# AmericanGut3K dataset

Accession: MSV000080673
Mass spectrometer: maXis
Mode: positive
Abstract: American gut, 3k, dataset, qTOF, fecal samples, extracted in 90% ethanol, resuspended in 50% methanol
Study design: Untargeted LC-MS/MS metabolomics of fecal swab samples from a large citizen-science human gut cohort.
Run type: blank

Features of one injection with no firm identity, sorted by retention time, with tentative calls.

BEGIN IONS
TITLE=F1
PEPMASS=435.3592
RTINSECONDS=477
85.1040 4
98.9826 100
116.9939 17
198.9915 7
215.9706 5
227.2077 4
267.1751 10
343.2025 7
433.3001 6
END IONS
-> Composition C24H52O4P+; not identified further. This scan alone may not settle the call. Some main peaks are unassigned, so the spectrum may be mixed.

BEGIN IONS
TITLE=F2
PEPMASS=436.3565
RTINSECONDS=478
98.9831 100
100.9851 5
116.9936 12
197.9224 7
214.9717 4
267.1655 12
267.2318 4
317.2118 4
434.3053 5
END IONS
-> Best ion formula, uncertain: C23H51NO4P+. This scan alone may not settle the call. Confidence 0.77.

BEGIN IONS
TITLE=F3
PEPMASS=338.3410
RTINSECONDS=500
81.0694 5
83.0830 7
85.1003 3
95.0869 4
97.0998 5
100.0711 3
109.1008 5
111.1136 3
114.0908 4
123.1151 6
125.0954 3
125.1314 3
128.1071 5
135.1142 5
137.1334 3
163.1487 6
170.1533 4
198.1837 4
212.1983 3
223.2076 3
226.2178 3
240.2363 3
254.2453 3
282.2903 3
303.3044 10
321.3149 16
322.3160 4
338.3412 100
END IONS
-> Precursor loses NH3 to 321.3149, H2O + NH3 to 303.3044. Fragments: 321.3149 C22H41O+, 303.3044 C22H39+, 163.1487 C12H19+. A weak lead: FA 22:1 amide, C22H43NO, [M+H]+. Confidence 0.54.

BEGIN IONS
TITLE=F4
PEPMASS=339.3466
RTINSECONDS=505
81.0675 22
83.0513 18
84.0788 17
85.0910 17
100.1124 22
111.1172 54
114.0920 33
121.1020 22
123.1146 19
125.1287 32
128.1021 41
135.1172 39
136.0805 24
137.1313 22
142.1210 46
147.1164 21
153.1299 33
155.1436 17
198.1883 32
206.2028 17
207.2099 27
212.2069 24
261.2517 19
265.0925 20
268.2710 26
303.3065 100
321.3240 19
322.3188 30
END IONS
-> Precursor loses NH3 to 322.3188. Best ion formula, uncertain: C22H44NO+. What was isolated is the M+1 isotope of that ion.

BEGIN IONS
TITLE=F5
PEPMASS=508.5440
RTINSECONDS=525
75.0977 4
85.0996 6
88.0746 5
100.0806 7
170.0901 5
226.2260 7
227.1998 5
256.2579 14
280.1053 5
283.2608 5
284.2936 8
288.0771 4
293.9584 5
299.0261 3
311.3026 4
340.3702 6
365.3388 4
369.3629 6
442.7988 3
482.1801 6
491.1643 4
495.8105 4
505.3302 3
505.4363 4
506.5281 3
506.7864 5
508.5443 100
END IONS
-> Best ion formula, uncertain: C34H70NO+. This scan alone may not settle the call.

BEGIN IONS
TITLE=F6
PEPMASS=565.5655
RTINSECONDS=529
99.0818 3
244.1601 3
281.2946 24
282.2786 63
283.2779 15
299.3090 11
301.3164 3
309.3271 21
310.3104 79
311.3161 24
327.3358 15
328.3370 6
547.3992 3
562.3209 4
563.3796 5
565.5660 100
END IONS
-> Peaks explained: 310.3104 C20H40NO+, 282.2786 C18H36NO+, 281.2946 C18H37N2+. Likely N-[2-(hexadecanoylamino)ethyl]octadecanamide, CCCCCCCCCCCCCCCCCC(=O)NCCNC(=O)CCCCCCCCCCCCCCC or a close isomer (C36H72N2O2, [M+H]+). Confidence 0.72.
Ranked candidates for C36H72N2O2 [M+H]+: N-[2-(hexadecanoylamino)ethyl]octadecanamide, CCCCCCCCCCCCCCCCCC(=O)NCCNC(=O)CCCCCCCCCCCCCCC: 72% | none of these: 28%

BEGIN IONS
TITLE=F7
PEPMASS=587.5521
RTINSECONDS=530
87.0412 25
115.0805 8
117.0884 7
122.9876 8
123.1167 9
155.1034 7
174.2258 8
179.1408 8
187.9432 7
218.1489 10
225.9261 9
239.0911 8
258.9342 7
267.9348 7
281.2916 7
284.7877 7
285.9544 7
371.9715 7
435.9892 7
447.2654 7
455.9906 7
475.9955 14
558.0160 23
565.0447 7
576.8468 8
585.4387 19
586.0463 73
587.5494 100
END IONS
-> Best ion formula, uncertain: C36H72N2NaO2+. This ion alone may not settle the call.

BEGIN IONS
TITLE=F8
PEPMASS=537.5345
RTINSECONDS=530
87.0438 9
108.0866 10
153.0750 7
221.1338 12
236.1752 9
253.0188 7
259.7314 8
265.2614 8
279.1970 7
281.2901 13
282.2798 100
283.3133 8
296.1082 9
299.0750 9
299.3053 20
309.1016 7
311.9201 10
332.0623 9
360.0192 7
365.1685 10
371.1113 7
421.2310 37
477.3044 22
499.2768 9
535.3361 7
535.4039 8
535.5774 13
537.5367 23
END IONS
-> Peaks explained: 299.3053 C18H39N2O+, 282.2798 C18H36NO+, 87.0438 C4H7O2+. Likely formula C34H68N2O2 ([M+H]+, ion C34H69N2O2+).
